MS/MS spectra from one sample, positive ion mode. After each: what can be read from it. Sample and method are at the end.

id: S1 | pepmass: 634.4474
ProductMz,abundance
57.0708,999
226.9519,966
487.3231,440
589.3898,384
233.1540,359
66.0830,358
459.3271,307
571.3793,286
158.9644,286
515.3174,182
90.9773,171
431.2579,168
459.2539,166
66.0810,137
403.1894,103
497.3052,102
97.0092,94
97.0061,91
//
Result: Precursor loses C2H7N to 589.3898. Fragments with one fitting formula: 57.0708 C4H9+. RT 6.6 min. Energy setting: 27.5.

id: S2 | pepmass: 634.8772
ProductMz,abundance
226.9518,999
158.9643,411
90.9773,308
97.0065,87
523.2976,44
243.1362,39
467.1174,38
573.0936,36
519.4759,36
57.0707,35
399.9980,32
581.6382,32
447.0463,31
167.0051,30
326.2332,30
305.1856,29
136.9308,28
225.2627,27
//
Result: Reads as inorganic or metal-containing ion. (p = 0.80). RT 10.3 min. Energy setting: 27.5.

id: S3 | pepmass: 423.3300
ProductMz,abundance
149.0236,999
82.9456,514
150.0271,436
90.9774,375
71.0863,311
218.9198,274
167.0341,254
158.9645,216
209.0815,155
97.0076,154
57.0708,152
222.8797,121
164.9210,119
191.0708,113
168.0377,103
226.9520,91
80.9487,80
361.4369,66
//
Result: Ion formula C25H44NO4+; adduct and structure open. What was isolated is the M+1 isotope of that ion. RT 5.6 min. Energy setting: 27.5.

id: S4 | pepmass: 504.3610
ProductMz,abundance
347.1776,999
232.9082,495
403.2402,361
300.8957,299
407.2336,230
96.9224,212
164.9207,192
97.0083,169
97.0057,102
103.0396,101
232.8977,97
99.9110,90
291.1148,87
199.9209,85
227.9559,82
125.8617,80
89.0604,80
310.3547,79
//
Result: Fragments with one fitting formula: 103.0396 C4H7O3+, 89.0604 C4H9O2+. RT 8.2 min. Energy setting: 27.5.

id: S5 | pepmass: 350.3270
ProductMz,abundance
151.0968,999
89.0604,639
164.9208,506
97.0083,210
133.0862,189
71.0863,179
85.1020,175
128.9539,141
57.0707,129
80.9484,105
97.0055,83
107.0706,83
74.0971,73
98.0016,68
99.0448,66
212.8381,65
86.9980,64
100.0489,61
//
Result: Likely formula C19H40O4 ([M+NH4]+, ion C19H44NO4+). Likely class: Organooxygen compounds. (p = 0.90). RT 8.9 min. Energy setting: 27.5.
Peak assignments: m/z 151.0968 C6H15O4+ | m/z 107.0706 C4H11O3+ | m/z 99.0448 C5H7O2+ | m/z 85.1020 C6H13+ | m/z 71.0863 C5H11+ | m/z 57.0707 C4H9+
Possible structures for C19H40O4 [M+NH4]+ (probability): 2-[2-(2-tridecoxyethoxy)ethoxy]ethanol, CCCCCCCCCCCCCOCCOCCOCCO, p=0.49 | 2-[2-(2-tridecan-2-yloxyethoxy)ethoxy]ethanol, CCCCCCCCCCCC(C)OCCOCCOCCO, p=0.05 | something else, p=0.46

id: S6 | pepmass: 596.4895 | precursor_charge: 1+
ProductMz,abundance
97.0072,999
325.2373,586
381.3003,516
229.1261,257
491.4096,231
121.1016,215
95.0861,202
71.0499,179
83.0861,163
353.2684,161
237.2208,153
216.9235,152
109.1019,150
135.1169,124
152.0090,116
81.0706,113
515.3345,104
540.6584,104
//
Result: Fragments with one fitting formula: 135.1169 C10H15+, 121.1016 C9H13+, 109.1019 C8H13+, 95.0861 C7H11+, 83.0861 C6H11+, 81.0706 C6H9+, 71.0499 C4H7O+. RT 10.1 min. Energy setting: 27.5.

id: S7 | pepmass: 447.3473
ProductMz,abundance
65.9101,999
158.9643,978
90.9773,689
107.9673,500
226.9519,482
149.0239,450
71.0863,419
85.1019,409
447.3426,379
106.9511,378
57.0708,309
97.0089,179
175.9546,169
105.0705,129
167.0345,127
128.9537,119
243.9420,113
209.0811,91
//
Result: Tentative composition C28H47O4+. Much of the strong signal is not assigned to this ion. RT 9.7 min. Energy setting: 27.5.

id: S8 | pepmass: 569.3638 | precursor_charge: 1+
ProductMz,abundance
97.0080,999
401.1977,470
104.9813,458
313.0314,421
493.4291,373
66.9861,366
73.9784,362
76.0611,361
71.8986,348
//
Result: Ion formula C30H58KO5S+; adduct and structure open. This ion alone may not settle the call. RT 8.4 min. Energy setting: 27.5.

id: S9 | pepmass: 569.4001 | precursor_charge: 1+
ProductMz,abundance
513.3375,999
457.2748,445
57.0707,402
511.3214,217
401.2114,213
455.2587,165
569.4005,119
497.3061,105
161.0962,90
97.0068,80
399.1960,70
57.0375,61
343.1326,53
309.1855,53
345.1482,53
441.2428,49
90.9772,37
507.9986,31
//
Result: Candidate ion formulas, none certain: C39H53O3+ (73% of fragment height). Top candidate: [M+H]+ of C39H52O3. Under C39H53O3+: peaks explained: 513.3375 C35H45O3+, 511.3214 C35H43O3+, 497.3061 C34H41O3+, 457.2748 C31H37O3+, 455.2587 C31H35O3+, 441.2428 C30H33O3+, 401.2114 C27H29O3+, 399.1960 C27H27O3+, 309.1855 C21H25O2+, 161.0962 C11H13O+, 57.0707 C4H9+. RT 9.2 min. Energy setting: 27.5.

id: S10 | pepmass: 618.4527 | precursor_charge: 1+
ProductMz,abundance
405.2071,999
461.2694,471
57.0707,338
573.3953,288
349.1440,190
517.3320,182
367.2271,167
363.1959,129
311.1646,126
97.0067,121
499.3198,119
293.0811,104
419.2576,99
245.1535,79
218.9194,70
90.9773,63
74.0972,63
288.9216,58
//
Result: Precursor loses C2H7N to 573.3953. Candidate ion formulas, none certain: C40H60NO4+ (71% of fragment height). Under C40H60NO4+: fragments: 573.3953 C38H53O4+, 517.3320 C34H45O4+, 461.2694 C30H37O4+, 405.2071 C26H29O4+, 367.2271 C24H31O3+, 363.1959 C24H27O3+, 349.1440 C22H21O4+, 311.1646 C20H23O3+, 293.0811 C18H13O4+, 74.0972 C4H12N+, 57.0707 C4H9+. RT 6.9 min. Energy setting: 27.5.

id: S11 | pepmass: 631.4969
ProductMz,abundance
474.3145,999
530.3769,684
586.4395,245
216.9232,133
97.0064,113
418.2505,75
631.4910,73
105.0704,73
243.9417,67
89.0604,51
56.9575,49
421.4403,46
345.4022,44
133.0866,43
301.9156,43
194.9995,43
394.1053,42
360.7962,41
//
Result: Precursor loses C2H7N to 586.4395. Fragments with one fitting formula: 105.0704 C8H9+, 89.0604 C4H9O2+. RT 9.2 min. Energy setting: 27.5.

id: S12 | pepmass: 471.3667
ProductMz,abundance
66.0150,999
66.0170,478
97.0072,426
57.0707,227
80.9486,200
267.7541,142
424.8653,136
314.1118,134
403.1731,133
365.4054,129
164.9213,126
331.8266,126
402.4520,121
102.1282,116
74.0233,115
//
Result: Fragments with one fitting formula: 102.1282 C6H16N+, 74.0233 C2H4NO2+, 57.0707 C4H9+. RT 5.9 min. Energy setting: 27.5.

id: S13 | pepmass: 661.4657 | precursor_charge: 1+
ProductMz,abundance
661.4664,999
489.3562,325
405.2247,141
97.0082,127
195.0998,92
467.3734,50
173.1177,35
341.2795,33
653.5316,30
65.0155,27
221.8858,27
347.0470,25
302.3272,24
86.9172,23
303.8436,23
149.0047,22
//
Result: Tentative composition C37H66NaO8+. RT 6.3 min. Energy setting: 27.5.
Peak assignments: m/z 661.4664 C37H66NaO8+ (precursor) | m/z 489.3562 C28H50NaO5+ | m/z 195.0998 C9H16NaO3+ | m/z 173.1177 C9H17O3+

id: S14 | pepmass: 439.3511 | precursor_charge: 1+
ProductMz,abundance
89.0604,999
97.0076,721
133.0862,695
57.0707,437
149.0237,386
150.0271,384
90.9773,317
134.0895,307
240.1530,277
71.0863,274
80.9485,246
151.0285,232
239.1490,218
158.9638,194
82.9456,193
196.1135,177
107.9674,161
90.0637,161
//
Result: Fragments with one fitting formula: 89.0604 C4H9O2+, 71.0863 C5H11+, 57.0707 C4H9+. RT 5.6 min. Energy setting: 27.5.

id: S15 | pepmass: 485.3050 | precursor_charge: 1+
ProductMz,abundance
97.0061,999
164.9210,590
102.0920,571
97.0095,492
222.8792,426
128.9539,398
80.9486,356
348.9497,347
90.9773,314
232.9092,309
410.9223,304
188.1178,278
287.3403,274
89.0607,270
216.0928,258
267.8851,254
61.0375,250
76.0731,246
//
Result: Fragments with one fitting formula: 102.0920 C5H12NO+, 89.0607 C4H9O2+. RT 7.9 min. Energy setting: 27.5.

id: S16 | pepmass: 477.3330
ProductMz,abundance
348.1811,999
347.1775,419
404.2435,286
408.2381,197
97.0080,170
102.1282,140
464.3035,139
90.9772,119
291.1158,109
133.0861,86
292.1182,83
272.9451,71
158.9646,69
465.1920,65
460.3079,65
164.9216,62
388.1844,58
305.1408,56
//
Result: Tentative composition C28H47NO3P+. What was isolated is the M+1 isotope of that ion. RT 6.7 min. Energy setting: 27.5.

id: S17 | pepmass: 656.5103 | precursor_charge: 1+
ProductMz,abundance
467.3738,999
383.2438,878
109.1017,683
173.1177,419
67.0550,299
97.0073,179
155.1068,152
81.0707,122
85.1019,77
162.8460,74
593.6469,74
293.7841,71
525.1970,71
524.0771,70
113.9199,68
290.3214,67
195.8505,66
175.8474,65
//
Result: Tentative composition C37H70NO8+. RT 6.4 min. Energy setting: 27.5.
Peak assignments: m/z 467.3738 C28H51O5+ | m/z 383.2438 C21H35O6+ | m/z 173.1177 C9H17O3+ | m/z 155.1068 C9H15O2+ | m/z 109.1017 C8H13+ | m/z 85.1019 C6H13+ | m/z 81.0707 C6H9+ | m/z 67.0550 C5H7+

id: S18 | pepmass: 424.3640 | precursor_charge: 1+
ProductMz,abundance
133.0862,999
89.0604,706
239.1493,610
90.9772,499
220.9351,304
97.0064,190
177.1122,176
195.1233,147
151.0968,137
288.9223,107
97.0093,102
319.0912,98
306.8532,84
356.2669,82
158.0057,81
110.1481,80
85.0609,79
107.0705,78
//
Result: [M+NH4]+ of C22H46O6; a weak lead is Laureth-5, CCCCCCCCCCCCOCCOCCOCCOCCOCCO or something close to it. (p = 0.58). RT 8.6 min. Energy setting: 27.5.
Peak assignments: m/z 239.1493 C10H23O6+ | m/z 195.1233 C8H19O5+ | m/z 151.0968 C6H15O4+ | m/z 107.0705 C4H11O3+
Possible structures for C22H46O6 [M+NH4]+ (probability): Laureth-5, CCCCCCCCCCCCOCCOCCOCCOCCOCCO, p=0.58 | CCCCCCCCCCC(C)OCCOCCOCCOCCOCCO, p=0.11 | something else, p=0.31

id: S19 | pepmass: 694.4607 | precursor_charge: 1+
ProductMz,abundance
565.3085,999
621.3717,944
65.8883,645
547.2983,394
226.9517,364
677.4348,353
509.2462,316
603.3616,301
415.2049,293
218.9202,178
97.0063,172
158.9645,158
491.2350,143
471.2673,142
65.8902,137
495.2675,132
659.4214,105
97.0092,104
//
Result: Precursor loses NH3 to 677.4348. RT 8.1 min. Energy setting: 27.5.

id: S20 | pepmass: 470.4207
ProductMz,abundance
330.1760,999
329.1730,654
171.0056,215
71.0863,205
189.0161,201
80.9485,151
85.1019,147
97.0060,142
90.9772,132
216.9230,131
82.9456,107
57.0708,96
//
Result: Tentative composition C28H56NO4+. A better scan would help confirm this. The spectrum may be mixed. RT 7.4 min. Energy setting: 27.5.

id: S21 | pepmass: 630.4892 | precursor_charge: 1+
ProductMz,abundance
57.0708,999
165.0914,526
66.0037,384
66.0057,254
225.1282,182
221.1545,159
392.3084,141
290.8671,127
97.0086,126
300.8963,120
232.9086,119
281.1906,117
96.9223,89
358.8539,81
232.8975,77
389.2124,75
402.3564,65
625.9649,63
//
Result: Fragments with one fitting formula: 57.0708 C4H9+. RT 10.3 min. Energy setting: 27.5.

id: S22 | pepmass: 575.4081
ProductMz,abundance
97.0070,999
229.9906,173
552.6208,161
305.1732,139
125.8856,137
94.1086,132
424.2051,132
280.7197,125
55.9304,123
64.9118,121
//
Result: Ion formula C33H60KO5+; adduct and structure open. This ion alone may not settle the call. Much of the strong signal is not assigned to this ion. RT 9.2 min. Energy setting: 27.5.

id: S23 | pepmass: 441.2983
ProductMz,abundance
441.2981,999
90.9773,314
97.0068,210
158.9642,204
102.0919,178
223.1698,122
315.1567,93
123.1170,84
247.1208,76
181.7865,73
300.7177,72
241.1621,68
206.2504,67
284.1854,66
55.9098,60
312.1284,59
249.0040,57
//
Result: Ion formula C26H42NaO4+; adduct and structure open. A better scan would help confirm this. RT 7.3 min. Energy setting: 27.5.

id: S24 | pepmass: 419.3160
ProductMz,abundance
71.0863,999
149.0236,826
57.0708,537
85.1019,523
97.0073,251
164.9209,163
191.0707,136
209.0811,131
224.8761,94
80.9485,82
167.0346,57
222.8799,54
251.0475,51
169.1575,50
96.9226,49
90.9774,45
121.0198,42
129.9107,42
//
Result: Candidate ion formulas, none certain: C26H43O4+ (56% of fragment height). Top candidate: [M+H]+ of C26H42O4. Under C26H43O4+: fragments: 209.0811 C11H13O4+, 191.0707 C11H11O3+, 167.0346 C8H7O4+, 149.0236 C8H5O3+, 85.1019 C6H13+, 71.0863 C5H11+, 57.0708 C4H9+. RT 7.4 min. Energy setting: 27.5.

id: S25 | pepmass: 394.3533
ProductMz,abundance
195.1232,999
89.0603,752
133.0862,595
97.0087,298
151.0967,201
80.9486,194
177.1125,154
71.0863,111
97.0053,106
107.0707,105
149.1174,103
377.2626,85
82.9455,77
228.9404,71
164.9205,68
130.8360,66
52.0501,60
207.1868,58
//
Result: Likely formula C21H44O5 ([M+NH4]+, ion C21H48NO5+). Likely class: Organooxygen compounds. (p = 0.88). RT 6.2 min. Energy setting: 27.5.
Peak assignments: m/z 195.1232 C8H19O5+ | m/z 151.0967 C6H15O4+ | m/z 149.1174 C7H17O3+ | m/z 107.0707 C4H11O3+ | m/z 71.0863 C5H11+
Possible structures for C21H44O5 [M+NH4]+ (probability): 2-[2-[2-(2-tridecoxyethoxy)ethoxy]ethoxy]ethanol, CCCCCCCCCCCCCOCCOCCOCCOCCO, p=0.23 | CCCCCCCCCCCC(C)OCCOCCOCCOCCO (in silico), p=0.04 | something else, p=0.73

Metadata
Species: Homo sapiens
Mass spectrometer: Thermo Q Exactive Orbitrap
Preparation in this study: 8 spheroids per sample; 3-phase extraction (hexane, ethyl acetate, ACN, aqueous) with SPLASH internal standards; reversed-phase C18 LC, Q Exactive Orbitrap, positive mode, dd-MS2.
Strain: TERT-hWA
Treatment: adipogenic differentiation cocktail
Material: Adipocyte spheroids
Time: day 12
Method: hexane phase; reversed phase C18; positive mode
Extract: hexane phase
Dataset: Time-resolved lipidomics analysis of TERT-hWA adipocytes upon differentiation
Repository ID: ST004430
